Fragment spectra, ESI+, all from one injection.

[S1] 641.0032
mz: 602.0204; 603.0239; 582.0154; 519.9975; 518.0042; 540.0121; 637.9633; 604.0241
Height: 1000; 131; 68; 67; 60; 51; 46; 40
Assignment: Reads as inorganic or metal-containing ion. This scan alone may not settle the call. Estimated probability 0.71. tR 2.7 min.

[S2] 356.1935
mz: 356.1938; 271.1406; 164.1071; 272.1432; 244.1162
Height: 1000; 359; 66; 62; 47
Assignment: C18H27N3NaO3+; most likely C18H27N3O3 as [M+Na]+. No structure assigned. This ion alone may not settle the call. Estimated probability 0.83. tR 2.9 min.

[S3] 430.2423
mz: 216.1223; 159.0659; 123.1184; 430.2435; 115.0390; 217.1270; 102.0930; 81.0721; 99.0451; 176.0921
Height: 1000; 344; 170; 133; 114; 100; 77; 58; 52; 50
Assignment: [M+H]+ of C21H35NO8, probably COC(=O)CCC(=O)OCCN1C(C)(C)CC(OC(=O)CCC(=O)OC)CC1(C)C. Class: Carboxylic acids and derivatives. Estimated probability 0.78. tR 3.4 min.
Candidates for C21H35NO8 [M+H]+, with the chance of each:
COC(=O)CCC(=O)OCCN1C(C)(C)CC(OC(=O)CCC(=O)OC)CC1(C)C 0.78
other 0.22

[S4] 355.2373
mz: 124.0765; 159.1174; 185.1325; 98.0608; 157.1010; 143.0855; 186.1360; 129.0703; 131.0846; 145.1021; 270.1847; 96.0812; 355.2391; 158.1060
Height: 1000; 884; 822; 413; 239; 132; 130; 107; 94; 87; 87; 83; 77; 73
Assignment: Main product ions: 159.1174 C12H15+, 124.0765 C7H10NO+. Tentative composition C22H31N2O2+. Estimated probability 0.77. tR 5.1 min.

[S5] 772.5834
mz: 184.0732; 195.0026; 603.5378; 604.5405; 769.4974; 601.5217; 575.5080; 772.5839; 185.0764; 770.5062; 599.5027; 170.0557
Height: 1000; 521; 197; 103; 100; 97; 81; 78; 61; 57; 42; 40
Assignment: Assigned ions: 604.5405 C35H75NO4P+, 603.5378 C39H71O4+, 601.5217 C39H69O4+, 184.0732 C5H15NO4P+. Tentative composition C43H83NO8P+. Estimated probability 0.67. tR 7.3 min.

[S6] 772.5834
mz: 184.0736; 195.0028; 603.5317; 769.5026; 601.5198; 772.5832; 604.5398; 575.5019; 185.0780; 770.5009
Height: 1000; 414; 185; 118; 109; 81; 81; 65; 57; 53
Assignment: Tentative composition C43H83NO8P+. Estimated probability 0.67. tR 7.4 min.

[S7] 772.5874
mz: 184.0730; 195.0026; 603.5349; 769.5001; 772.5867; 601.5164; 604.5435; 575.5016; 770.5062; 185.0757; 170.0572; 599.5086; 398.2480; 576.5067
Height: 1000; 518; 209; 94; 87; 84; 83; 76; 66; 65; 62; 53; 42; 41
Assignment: Tentative composition C43H83NO8P+. tR 7.4 min.

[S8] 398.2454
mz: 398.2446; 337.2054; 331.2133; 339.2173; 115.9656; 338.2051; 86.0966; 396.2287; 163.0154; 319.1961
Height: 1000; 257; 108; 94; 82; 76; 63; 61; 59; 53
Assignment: The ion is C26H33NNaO+. This ion alone may not settle the call. tR 7.5 min.

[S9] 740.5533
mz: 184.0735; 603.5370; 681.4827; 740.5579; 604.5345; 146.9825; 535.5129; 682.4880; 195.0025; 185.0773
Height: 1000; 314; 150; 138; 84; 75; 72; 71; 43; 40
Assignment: Losses from the precursor: C3H9N to 681.4827. Tentative composition C40H80NNaO7P+. This ion alone may not settle the call. Estimated probability 0.59. tR 8.0 min.

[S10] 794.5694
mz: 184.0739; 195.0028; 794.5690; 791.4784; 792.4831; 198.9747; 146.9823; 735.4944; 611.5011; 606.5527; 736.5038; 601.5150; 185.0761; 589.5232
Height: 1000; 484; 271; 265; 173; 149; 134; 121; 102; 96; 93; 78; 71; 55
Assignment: Losses from the precursor: C3H9N to 735.4944. Peaks explained: 735.4944 C42H72O8P+, 184.0739 C5H15NO4P+. Tentative composition C45H81NO8P+. tR 8.1 min.

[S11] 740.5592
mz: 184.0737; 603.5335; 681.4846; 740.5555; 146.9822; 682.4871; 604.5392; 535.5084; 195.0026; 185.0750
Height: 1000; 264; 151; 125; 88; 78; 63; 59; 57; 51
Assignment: Losses from the precursor: C3H9N to 681.4846. Tentative composition C40H80NNaO7P+. This ion alone may not settle the call. Estimated probability 0.83. tR 8.1 min.

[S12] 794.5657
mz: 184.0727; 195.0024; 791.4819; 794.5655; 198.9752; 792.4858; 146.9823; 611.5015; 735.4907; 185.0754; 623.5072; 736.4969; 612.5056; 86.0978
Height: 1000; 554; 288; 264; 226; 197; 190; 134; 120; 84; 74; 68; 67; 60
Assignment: Losses from the precursor: C3H9N to 735.4907. Fragment formulas: 735.4907 C40H73NaO8P+, 623.5072 C41H67O4+, 195.0024 C3H9NaO6P+, 146.9823 C2H5NaO4P+. Tentative composition C43H82NNaO8P+. Estimated probability 0.52. tR 8.1 min.

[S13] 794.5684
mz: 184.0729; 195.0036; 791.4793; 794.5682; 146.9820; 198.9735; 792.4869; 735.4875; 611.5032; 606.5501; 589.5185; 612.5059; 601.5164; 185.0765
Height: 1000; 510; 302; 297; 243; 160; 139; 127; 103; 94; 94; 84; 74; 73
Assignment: Tentative composition C43H82NNaO8P+. Estimated probability 0.52. tR 8.2 min.

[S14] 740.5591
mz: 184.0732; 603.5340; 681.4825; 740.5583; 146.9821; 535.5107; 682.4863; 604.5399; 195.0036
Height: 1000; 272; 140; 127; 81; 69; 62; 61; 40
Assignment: Losses from the precursor: C3H9N to 681.4825. Tentative composition C40H80NNaO7P+. This scan alone may not settle the call. Estimated probability 0.79. tR 8.2 min.

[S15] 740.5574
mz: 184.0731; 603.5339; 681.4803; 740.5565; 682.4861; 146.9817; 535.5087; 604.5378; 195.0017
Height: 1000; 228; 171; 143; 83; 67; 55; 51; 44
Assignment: Tentative composition C40H80NNaO7P+. This scan alone may not settle the call. Estimated probability 0.78. tR 8.2 min.

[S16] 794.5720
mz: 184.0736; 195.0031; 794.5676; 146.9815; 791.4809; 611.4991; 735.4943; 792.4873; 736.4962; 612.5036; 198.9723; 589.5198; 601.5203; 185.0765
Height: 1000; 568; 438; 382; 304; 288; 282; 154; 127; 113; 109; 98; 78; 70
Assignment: Fragments: 195.0031 C3H9NaO6P+, 146.9815 C2H5NaO4P+. Tentative composition C43H82NNaO8P+. Estimated probability 0.52. tR 8.4 min.

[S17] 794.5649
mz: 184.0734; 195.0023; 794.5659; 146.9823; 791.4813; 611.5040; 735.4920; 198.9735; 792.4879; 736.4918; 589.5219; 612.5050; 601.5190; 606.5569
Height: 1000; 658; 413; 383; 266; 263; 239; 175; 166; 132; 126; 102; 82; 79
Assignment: Losses from the precursor: C3H9N to 735.4920. Tentative composition C43H82NNaO8P+. Estimated probability 0.52. tR 8.4 min.

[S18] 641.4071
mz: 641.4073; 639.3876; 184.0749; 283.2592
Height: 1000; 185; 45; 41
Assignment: Tentative composition C36H58NaO8+. This scan alone may not settle the call. tR 8.4 min.

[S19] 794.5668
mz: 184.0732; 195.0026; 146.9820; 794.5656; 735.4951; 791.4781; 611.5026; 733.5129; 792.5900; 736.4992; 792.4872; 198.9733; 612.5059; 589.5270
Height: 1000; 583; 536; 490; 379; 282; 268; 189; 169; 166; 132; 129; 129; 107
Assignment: Losses from the precursor: C3H9N to 735.4951. Tentative composition C43H82NNaO8P+. Class: Glycerophospholipids. Estimated probability 0.76. tR 8.6 min.

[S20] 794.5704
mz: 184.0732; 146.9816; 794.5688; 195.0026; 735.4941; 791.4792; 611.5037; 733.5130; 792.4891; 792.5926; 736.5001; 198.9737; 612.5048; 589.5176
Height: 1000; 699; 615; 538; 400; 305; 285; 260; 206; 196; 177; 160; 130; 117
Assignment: Losses from the precursor: C3H9N to 735.4941. C45H81NO8P+; most likely C45H80NO8P as [M+H]+. No structure assigned. Class: Glycerophospholipids. Estimated probability 0.76. tR 8.7 min.

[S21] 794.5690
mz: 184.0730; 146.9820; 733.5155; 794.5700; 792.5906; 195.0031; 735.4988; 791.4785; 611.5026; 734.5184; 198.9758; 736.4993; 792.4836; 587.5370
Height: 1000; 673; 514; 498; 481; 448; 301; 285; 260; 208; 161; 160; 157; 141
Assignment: Losses from the precursor: C3H9N to 735.4988. C45H81NO8P+; most likely C45H80NO8P as [M+H]+. No structure assigned. tR 8.8 min.

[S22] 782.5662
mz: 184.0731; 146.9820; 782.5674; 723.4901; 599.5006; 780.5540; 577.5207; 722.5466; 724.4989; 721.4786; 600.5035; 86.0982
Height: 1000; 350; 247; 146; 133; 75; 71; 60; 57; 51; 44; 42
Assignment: Losses from the precursor: C3H9N to 723.4901. Tentative composition C42H82NNaO8P+. Estimated probability 0.64. tR 8.9 min.

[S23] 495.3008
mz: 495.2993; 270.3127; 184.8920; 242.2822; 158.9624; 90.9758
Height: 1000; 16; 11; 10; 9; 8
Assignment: The ion is C29H45NaO3P+. This ion alone may not settle the call. tR 9.3 min.

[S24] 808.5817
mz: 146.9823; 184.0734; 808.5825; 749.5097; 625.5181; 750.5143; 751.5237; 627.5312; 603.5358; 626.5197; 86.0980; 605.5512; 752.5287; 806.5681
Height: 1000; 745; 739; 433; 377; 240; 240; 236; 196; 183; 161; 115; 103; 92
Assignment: Losses from the precursor: C3H9N to 749.5097. No formula scored well. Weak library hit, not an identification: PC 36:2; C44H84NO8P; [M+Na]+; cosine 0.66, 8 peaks. tR 9.3 min.

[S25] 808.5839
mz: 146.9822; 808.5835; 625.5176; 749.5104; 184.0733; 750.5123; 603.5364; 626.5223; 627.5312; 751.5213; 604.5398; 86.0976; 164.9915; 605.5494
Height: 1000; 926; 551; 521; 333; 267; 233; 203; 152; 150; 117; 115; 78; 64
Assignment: Losses from the precursor: C3H9N to 749.5104. The ion is C44H84NNaO8P+. Class: Glycerophospholipids. Estimated probability 0.95. tR 9.4 min.

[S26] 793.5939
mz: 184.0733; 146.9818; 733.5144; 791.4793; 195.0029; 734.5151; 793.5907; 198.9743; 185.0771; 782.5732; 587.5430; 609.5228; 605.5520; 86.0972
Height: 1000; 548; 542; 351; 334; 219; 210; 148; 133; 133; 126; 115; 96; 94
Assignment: Probably PC 38:4, C46H84NO8P, as [M+H-H2O]+. What was isolated is the M+1 isotope of that ion. Estimated probability 0.71. tR 9.4 min.

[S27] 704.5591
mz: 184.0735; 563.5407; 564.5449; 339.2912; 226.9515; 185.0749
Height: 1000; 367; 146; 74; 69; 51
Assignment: Losses from the precursor: C2H8NO4P to 563.5407. Tentative composition C39H79NO7P+. Class: Glycerophospholipids. Estimated probability 0.87. tR 9.4 min.

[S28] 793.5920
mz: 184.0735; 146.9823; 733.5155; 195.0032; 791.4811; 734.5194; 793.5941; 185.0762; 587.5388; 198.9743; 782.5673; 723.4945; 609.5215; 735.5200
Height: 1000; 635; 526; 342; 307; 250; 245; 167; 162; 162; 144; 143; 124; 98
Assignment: Tentative composition C46H83NO7P+. What was isolated is the M+1 isotope of that ion. tR 9.4 min.

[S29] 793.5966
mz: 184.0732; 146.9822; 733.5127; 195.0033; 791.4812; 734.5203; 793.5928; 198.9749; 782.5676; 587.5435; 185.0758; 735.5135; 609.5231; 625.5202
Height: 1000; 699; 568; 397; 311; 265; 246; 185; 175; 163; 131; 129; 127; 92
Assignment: Losses from the precursor: C3H9N to 734.5203. Tentative composition C46H83NO7P+. What was isolated is the M+1 isotope of that ion. tR 9.4 min.

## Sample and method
Instrument: impact
Sample metadata: a blank or control run
Method: C18 RP-UHPLC positive maXis Impact
